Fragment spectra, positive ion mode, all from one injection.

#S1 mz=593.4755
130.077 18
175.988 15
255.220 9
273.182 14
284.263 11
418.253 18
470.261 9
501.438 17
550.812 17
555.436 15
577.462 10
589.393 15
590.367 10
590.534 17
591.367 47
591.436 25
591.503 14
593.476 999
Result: Best ion formula, uncertain: C36H65O6+. This scan alone may not settle the call. Eluted at 616 s.

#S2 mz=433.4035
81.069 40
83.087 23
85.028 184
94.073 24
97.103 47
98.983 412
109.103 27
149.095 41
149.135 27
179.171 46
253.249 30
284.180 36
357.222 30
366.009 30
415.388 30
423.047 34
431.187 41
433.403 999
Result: Best ion formula, uncertain: C29H53O2+. Eluted at 617 s.

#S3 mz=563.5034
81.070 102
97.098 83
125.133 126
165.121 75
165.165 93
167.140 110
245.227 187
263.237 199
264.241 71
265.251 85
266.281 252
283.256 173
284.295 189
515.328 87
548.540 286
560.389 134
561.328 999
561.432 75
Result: Best ion formula, uncertain: C36H67O4+. Much of the strong signal is not assigned to this ion. Eluted at 617 s.

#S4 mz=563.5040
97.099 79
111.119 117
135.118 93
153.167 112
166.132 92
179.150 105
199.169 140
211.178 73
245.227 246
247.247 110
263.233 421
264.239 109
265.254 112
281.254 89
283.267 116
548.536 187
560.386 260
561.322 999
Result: Best ion formula, uncertain: C36H67O4+. Much of the strong signal is not assigned to this ion. Eluted at 618 s.

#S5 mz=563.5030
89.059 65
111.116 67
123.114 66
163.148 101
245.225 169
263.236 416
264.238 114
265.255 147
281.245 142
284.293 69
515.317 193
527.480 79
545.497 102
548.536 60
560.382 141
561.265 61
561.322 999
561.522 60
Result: Composition C36H67O4+; not identified further. Much of the strong signal is not assigned to this ion. Eluted at 619 s.

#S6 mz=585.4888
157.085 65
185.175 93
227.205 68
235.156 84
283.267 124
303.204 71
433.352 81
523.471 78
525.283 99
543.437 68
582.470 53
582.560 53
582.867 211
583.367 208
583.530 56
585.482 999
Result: Best ion formula, uncertain: C36H66NaO4+. Another ion of the same compound would help confirm this. Eluted at 620 s.

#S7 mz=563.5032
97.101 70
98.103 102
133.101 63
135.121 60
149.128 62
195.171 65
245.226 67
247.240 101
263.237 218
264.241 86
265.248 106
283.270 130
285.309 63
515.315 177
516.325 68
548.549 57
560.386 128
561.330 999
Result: Best ion formula, uncertain: C36H67O4+. Much of the strong signal is not assigned to this ion. Eluted at 620 s.

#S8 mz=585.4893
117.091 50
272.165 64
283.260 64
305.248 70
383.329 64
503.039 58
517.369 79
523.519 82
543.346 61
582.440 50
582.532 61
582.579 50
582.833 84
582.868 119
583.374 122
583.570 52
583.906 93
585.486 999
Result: Best ion formula, uncertain: C36H66NaO4+. Another ion of the same compound would help confirm this. Eluted at 620 s.

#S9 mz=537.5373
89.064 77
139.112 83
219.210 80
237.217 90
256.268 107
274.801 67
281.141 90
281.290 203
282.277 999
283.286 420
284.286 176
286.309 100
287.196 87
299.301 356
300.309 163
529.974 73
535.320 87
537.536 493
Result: Tentatively N-[2-(hexadecanoylamino)ethyl]hexadecanamide, CCCCCCCCCCCCCCCC(=O)NCCNC(=O)CCCCCCCCCCCCCCC or a related isomer (C34H68N2O2, [M+H]+). This scan alone may not settle the call. Eluted at 626 s.
Peak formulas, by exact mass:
537.536: precursor
286.309: C18H40NO+
282.277: C18H36NO+
219.210: C16H27+
139.112: C9H15O+
Ranked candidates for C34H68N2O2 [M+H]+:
N-[2-(hexadecanoylamino)ethyl]hexadecanamide, CCCCCCCCCCCCCCCC(=O)NCCNC(=O)CCCCCCCCCCCCCCC: 0.68
not listed: 0.32

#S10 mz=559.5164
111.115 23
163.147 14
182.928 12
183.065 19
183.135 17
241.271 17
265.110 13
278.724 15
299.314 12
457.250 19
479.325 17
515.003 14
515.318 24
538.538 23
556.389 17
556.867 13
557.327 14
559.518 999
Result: Best ion formula, uncertain: C34H68N2NaO2+. Another ion of the same compound would help confirm this. Eluted at 626 s.

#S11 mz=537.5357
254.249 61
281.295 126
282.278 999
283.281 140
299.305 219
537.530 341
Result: Tentatively N-[2-(hexadecanoylamino)ethyl]hexadecanamide, CCCCCCCCCCCCCCCC(=O)NCCNC(=O)CCCCCCCCCCCCCCC or a related isomer (C34H68N2O2, [M+H]+). Class: Fatty Acyls. Eluted at 627 s.
Peak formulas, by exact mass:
537.530: precursor
299.305: C18H39N2O+
282.278: C18H36NO+
281.295: C18H37N2+
Ranked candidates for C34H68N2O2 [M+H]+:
N-[2-(hexadecanoylamino)ethyl]hexadecanamide, CCCCCCCCCCCCCCCC(=O)NCCNC(=O)CCCCCCCCCCCCCCC: 0.66
not listed: 0.34

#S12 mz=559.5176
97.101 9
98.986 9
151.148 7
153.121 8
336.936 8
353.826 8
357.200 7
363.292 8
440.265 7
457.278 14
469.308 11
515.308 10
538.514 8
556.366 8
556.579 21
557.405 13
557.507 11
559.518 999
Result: Best ion formula, uncertain: C34H68N2NaO2+. Another ion of the same compound would help confirm this. Eluted at 627 s.

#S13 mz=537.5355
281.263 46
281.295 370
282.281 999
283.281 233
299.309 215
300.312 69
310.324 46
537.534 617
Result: Composition C34H69N2O2+; not identified further. This scan alone may not settle the call. Eluted at 628 s.

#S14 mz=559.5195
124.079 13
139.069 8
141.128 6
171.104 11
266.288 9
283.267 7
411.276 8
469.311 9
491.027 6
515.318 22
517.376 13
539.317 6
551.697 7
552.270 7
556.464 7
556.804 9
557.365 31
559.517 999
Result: Best ion formula, uncertain: C34H68N2NaO2+. Another ion of the same compound would help confirm this. Eluted at 629 s.

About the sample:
Species: Homo sapiens
Mass spectrometer: maXis
Preparation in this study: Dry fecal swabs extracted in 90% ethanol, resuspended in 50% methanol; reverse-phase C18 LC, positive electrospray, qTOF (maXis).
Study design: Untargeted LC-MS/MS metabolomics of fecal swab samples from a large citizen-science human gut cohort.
Clinical group: unhealthy (not otherwise specified)
Material: feces
Extract: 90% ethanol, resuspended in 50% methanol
Title: AmericanGut3K dataset
Keywords: Fecal
